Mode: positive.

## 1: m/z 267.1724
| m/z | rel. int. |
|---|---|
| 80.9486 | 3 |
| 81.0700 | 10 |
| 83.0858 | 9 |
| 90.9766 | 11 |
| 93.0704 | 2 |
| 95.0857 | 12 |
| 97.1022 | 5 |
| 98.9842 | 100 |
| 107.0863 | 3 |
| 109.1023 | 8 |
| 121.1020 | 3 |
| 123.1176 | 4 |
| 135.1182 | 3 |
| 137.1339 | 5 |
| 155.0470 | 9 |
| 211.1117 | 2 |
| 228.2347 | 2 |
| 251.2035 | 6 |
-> Fragments with one fitting formula: 109.1023 C8H13+, 97.1022 C7H13+, 95.0857 C7H11+, 83.0858 C6H11+, 81.0700 C6H9+. Tentative formulas, best first: C12H28O4P+ (80% of fragment height). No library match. Elutes at 5.9 min.

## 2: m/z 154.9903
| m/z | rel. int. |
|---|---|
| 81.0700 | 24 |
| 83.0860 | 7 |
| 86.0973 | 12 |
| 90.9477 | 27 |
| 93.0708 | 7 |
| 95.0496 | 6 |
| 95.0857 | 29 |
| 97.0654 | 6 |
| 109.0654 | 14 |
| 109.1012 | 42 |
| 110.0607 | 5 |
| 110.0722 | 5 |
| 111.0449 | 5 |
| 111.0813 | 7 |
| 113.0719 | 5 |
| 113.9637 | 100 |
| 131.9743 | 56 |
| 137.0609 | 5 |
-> Likely iron adduct ion: FeC4H7N2O+. (p = 0.92). Elutes at 6.9 min.

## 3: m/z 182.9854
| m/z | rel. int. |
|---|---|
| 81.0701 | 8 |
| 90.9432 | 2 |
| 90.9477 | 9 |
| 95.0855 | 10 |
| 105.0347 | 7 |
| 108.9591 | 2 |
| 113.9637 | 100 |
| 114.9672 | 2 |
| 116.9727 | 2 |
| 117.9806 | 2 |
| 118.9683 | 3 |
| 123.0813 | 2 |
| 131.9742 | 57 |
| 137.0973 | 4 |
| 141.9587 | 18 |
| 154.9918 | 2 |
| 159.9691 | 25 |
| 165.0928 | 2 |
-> Likely inorganic or metal-containing ion. A better scan would help confirm this. (p = 0.78). Elutes at 6.8 min.

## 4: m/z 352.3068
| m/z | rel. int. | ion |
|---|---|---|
| 80.9487 | 23 |  |
| 85.0292 | 17 | C4H5O2+ |
| 85.1020 | 26 | C6H13+ |
| 89.0598 | 100 |  |
| 90.9774 | 23 |  |
| 107.0715 | 6 | C4H11O3+ |
| 124.0880 | 8 |  |
| 133.0858 | 42 |  |
| 148.0880 | 7 |  |
| 151.0981 | 5 |  |
| 158.9652 | 6 |  |
| 177.1141 | 7 |  |
| 195.1230 | 39 | C8H19O5+ |
| 221.1206 | 19 |  |
| 230.1401 | 79 |  |
| 231.1454 | 6 |  |
| 335.2791 | 50 | C18H39O5+ |
| 336.2848 | 7 |  |
-> Likely formula C18H38O5 ([M+NH4]+, ion C18H42NO5+). Likely class: Organooxygen compounds. (p = 0.71). Elutes at 5.9 min.
Chance of each structure for C18H38O5 [M+NH4]+: 2-[2-[2-(2-decoxyethoxy)ethoxy]ethoxy]ethanol, CCCCCCCCCCOCCOCCOCCOCCO: 0.12 | 2-[2-[2-[2-(8-methylnonoxy)ethoxy]ethoxy]ethoxy]ethanol, CC(C)CCCCCCCOCCOCCOCCOCCO: 0.08 | 2-[2-[2-[2-(5-methylnonoxy)ethoxy]ethoxy]ethoxy]ethanol, CCCCC(C)CCCCOCCOCCOCCOCCO: 0.06 | not listed: 0.74

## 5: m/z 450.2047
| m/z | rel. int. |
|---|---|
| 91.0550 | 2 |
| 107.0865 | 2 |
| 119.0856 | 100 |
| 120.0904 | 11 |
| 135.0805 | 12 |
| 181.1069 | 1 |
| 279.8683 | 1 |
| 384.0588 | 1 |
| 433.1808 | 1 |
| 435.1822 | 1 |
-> Fragments with one fitting formula: 119.0856 C9H11+. Tentative formulas, best first: C22H32N3O5S+ (91% of fragment height); C25H28N3O5+ (86% of fragment height). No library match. Elutes at 6.2 min.

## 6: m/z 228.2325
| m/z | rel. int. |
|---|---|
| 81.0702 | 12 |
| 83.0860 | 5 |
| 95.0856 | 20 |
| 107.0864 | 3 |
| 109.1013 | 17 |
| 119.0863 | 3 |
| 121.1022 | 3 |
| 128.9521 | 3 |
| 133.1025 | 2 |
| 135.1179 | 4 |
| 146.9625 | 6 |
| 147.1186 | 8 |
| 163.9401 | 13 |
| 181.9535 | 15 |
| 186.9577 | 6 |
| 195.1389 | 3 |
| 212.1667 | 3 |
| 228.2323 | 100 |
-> Best ion formula, uncertain: C14H30NO+. A better scan would help confirm this. Elutes at 3.9 min.

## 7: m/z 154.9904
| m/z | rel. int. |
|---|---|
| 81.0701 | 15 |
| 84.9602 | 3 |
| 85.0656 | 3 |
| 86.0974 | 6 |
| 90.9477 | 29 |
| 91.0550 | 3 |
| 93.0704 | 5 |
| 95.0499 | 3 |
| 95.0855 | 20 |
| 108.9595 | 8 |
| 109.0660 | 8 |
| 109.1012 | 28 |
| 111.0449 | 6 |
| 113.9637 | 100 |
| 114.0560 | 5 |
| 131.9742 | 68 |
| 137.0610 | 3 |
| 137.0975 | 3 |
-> Likely iron adduct ion: FeC4H7N2O+. (p = 0.92). Elutes at 4.4 min.

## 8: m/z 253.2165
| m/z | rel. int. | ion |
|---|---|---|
| 81.0701 | 62 | C6H9+ |
| 83.0856 | 43 | C6H11+ |
| 84.9598 | 36 |  |
| 85.0657 | 25 | C5H9O+ |
| 89.0605 | 25 |  |
| 95.0855 | 75 | C7H11+ |
| 97.1014 | 39 | C7H13+ |
| 102.0913 | 37 |  |
| 109.1013 | 37 | C8H13+ |
| 121.1013 | 34 | C9H13+ |
| 123.1167 | 52 | C9H15+ |
| 149.1326 | 30 | C11H17+ |
| 176.9384 | 31 |  |
| 204.9336 | 43 |  |
| 219.2107 | 26 |  |
| 222.9475 | 25 |  |
| 232.9281 | 100 |  |
| 250.9383 | 75 |  |
-> The ion is C16H29O2+. (p = 1.00). Elutes at 3.0 min.

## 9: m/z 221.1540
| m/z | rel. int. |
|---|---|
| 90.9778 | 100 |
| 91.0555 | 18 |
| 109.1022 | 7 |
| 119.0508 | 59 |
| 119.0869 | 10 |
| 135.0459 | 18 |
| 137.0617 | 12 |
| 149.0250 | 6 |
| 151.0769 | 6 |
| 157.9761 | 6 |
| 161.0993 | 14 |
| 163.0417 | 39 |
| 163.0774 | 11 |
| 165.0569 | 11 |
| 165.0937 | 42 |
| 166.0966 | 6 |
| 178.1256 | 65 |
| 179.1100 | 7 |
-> Best ion formula, uncertain: C14H21O2+. Much of the strong signal is not assigned to this ion. Elutes at 5.8 min.

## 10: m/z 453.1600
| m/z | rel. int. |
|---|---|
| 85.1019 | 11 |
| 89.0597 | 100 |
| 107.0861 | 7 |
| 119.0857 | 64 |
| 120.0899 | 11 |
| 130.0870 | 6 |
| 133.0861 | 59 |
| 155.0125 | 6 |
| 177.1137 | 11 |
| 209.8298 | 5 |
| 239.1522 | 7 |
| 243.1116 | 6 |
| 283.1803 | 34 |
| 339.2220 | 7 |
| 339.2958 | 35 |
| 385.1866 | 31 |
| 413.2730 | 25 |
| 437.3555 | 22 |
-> Fragments with one fitting formula: 119.0857 C9H11+, 107.0861 C8H11+, 89.0597 C4H9O2+, 85.1019 C6H13+. Possible markers: 89.0597 (polyethylene glycol unit). No confident formula. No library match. Elutes at 6.2 min.

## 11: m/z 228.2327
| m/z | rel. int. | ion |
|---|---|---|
| 81.0708 | 10 | C6H9+ |
| 83.0865 | 7 | C6H11+ |
| 95.0857 | 21 | C7H11+ |
| 97.1018 | 2 | C7H13+ |
| 107.0865 | 2 | C8H11+ |
| 109.1013 | 11 | C8H13+ |
| 119.0863 | 3 |  |
| 123.1183 | 3 |  |
| 146.9631 | 3 |  |
| 147.1184 | 2 |  |
| 148.0881 | 2 |  |
| 149.1337 | 2 |  |
| 151.0403 | 2 |  |
| 163.9420 | 6 |  |
| 175.1500 | 4 |  |
| 186.1854 | 23 | C11H24NO+ |
| 187.1917 | 7 |  |
| 228.2324 | 100 | C14H30NO+ precursor |
-> Likely formula C14H29NO ([M+H]+, ion C14H30NO+). (p = 0.85). Elutes at 5.4 min.

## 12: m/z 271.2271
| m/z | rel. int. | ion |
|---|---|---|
| 81.0700 | 75 | C6H9+ |
| 83.0864 | 26 | C6H11+ |
| 85.0654 | 20 | C5H9O+ |
| 85.1019 | 16 | C6H13+ |
| 95.0856 | 100 | C7H11+ |
| 97.1023 | 33 | C7H13+ |
| 99.0448 | 10 | C5H7O2+ |
| 109.1025 | 77 | C8H13+ |
| 111.1180 | 33 | C8H15+ |
| 121.1024 | 17 | C9H13+ |
| 123.1183 | 38 |  |
| 133.1020 | 14 | C10H13+ |
| 135.0044 | 47 |  |
| 207.2137 | 11 |  |
| 217.1985 | 34 |  |
| 235.2085 | 15 |  |
| 244.2639 | 62 |  |
| 254.2513 | 32 |  |
-> Likely formula C16H30O3 ([M+H]+, ion C16H31O3+). (p = 0.79). Elutes at 6.2 min.

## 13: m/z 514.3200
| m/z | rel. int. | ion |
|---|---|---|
| 83.0863 | 5 | C6H11+ |
| 100.1121 | 100 | C6H14N+ |
| 101.0710 | 63 |  |
| 119.0857 | 35 | C9H11+ |
| 135.0812 | 3 |  |
| 160.8384 | 3 |  |
| 200.9750 | 3 |  |
| 237.0507 | 3 |  |
-> Best ion formula, uncertain: C30H44NO6+. (p = 0.81). Elutes at 5.4 min.

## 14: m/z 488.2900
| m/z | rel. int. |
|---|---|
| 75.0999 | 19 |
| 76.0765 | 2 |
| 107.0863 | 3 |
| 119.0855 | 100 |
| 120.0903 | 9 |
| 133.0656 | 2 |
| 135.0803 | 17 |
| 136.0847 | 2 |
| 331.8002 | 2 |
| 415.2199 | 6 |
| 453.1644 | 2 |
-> Fragments with one fitting formula: 119.0855 C9H11+. Tentative formulas, best first: C30H38N3O3+ (70% of fragment height). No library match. Elutes at 5.3 min.

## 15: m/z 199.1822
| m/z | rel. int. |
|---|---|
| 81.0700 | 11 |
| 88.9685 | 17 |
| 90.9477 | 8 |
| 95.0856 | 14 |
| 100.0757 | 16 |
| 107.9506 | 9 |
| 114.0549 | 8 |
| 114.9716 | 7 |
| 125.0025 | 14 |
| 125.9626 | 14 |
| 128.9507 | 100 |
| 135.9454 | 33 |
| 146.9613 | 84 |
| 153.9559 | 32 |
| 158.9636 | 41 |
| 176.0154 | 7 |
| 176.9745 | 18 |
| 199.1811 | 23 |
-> Best ion formula, uncertain: C11H23N2O+. The call may need more than this one scan. Much of the strong signal is not assigned to this ion. Elutes at 3.2 min.

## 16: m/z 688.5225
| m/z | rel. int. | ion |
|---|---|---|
| 84.0813 | 2 |  |
| 87.0448 | 11 | C4H7O2+ |
| 89.0598 | 100 | C4H9O2+ |
| 90.0639 | 3 |  |
| 131.0716 | 5 | C6H11O3+ |
| 133.0859 | 72 | C6H13O3+ |
| 134.0905 | 8 |  |
| 140.0387 | 2 |  |
| 177.1124 | 23 | C8H17O4+ |
| 221.1413 | 3 |  |
| 239.1542 | 3 |  |
| 475.2053 | 3 |  |
| 503.3078 | 19 | C22H47O12+ |
| 504.3143 | 3 |  |
| 550.1587 | 3 |  |
| 557.8012 | 3 |  |
-> Likely formula C34H70O12 ([M+NH4]+, ion C34H74NO12+). Likely class: Organooxygen compounds. (p = 0.88). Elutes at 6.4 min.
Chance of each structure for C34H70O12 [M+NH4]+: CCCCCCCCCCCCOCCOCCOCCOCCOCCOCCOCCOCCOCCOCCOCCO: 0.36 | CCCCCCCCCCC(C)OCCOCCOCCOCCOCCOCCOCCOCCOCCOCCOCCO (in silico): 0.04 | not listed: 0.60

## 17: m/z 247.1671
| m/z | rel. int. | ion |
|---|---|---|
| 84.9604 | 1 |  |
| 89.0605 | 2 |  |
| 95.0866 | 1 |  |
| 105.0712 | 1 |  |
| 107.0712 | 1 |  |
| 116.0033 | 1 |  |
| 124.0869 | 100 | C6H10N3+ |
| 125.0906 | 7 |  |
| 137.0603 | 1 |  |
| 148.0888 | 4 |  |
| 165.1152 | 2 |  |
| 185.0848 | 1 |  |
| 189.1155 | 1 |  |
| 193.1222 | 16 |  |
| 206.1426 | 2 |  |
| 225.0448 | 2 |  |
| 247.1699 | 2 |  |
-> Best ion formula, uncertain: C12H19N6+. A better scan would help confirm this. (p = 0.73). Elutes at 6.0 min.

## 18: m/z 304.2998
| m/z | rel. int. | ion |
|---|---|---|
| 89.0605 | 2 |  |
| 90.9767 | 10 |  |
| 91.0542 | 43 | C7H7+ |
| 92.0585 | 3 |  |
| 96.1067 | 1 |  |
| 107.9676 | 1 |  |
| 113.0599 | 1 |  |
| 212.2372 | 25 | C14H30N+ |
| 213.2407 | 5 |  |
| 222.1068 | 1 |  |
| 304.2993 | 100 | C21H38N+ precursor |
-> Likely Benzododecinium, CCCCCCCCCCCC[N+](C)(C)Cc1ccccc1 or a close isomer (C21H38N, [M]+). Likely class: Benzene and substituted derivatives. A better scan would help confirm this. (p = 0.80). Elutes at 6.1 min.
Chance of each structure for C21H38N [M]+: Benzododecinium, CCCCCCCCCCCC[N+](C)(C)Cc1ccccc1: 0.80 | not listed: 0.20

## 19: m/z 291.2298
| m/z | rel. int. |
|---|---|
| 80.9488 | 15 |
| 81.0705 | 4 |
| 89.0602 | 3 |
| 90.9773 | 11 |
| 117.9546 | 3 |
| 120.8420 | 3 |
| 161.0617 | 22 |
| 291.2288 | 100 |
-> The ion is C17H32NaO2+. Another ion of the same compound would help confirm this. Elutes at 6.2 min.

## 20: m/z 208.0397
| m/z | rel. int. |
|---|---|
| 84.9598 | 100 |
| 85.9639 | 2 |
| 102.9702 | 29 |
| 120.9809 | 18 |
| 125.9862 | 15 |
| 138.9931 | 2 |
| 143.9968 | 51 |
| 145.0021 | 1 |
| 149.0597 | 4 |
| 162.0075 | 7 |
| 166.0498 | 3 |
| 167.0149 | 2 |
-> Likely calcium adduct ion: CaC7H10N3O2+. (p = 0.80). Elutes at 4.7 min.

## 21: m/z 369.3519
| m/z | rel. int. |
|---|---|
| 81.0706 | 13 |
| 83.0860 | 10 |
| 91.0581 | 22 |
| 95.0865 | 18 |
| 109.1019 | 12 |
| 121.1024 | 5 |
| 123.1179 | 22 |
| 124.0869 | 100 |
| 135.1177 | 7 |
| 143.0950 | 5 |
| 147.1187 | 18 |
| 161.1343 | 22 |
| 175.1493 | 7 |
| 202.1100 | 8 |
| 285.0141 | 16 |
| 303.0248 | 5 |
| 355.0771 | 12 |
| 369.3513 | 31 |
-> The ion is C27H45+. A better scan would help confirm this. Much of the strong signal is not assigned to this ion. Elutes at 5.8 min.

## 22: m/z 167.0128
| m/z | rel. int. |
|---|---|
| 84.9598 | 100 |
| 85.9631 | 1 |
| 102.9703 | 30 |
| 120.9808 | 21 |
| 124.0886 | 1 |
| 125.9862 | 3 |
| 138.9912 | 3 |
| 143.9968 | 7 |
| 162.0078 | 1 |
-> Likely inorganic or metal-containing ion. (p = 0.80). Elutes at 5.2 min.

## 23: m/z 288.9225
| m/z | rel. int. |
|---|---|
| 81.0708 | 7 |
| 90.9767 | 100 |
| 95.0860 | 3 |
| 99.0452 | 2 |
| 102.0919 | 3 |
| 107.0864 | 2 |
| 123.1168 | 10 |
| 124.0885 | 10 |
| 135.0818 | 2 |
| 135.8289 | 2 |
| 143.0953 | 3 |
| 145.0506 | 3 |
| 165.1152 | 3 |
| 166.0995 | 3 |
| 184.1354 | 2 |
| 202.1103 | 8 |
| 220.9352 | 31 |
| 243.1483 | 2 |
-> Likely inorganic or metal-containing ion. (p = 0.80). Elutes at 5.5 min.

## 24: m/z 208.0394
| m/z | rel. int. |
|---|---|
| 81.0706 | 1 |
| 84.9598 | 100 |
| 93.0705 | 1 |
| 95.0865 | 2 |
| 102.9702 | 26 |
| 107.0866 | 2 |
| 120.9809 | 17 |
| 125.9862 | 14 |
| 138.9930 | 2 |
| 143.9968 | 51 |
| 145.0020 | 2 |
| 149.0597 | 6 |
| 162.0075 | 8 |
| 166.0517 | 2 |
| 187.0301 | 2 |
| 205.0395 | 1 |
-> Likely calcium adduct ion: CaC7H10N3O2+. (p = 0.80). Elutes at 3.2 min.

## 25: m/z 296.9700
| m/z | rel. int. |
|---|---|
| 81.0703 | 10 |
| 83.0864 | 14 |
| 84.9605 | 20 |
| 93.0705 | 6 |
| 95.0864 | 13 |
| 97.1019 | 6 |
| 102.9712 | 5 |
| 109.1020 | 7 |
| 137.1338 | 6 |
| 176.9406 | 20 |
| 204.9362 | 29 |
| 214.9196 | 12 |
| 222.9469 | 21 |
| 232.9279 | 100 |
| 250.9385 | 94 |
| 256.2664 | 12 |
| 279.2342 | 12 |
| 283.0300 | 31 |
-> Likely inorganic or metal-containing ion. (p = 0.80). Elutes at 2.8 min.

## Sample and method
Instrument: Q Exactive
Study design: Hair follicle extracts were analysed to detect propimycin, a cyclic peptide potentially produced by Propionibacterium acnes in skin pores. Untargeted LC-MS was combined with targeted analysis. Samples include patient follicle extracts, colony samples, blanks and standards.
Preparation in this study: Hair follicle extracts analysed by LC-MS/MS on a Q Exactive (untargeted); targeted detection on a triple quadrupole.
Run type: standard
Data set: hair follicles propimycin detection
Tags: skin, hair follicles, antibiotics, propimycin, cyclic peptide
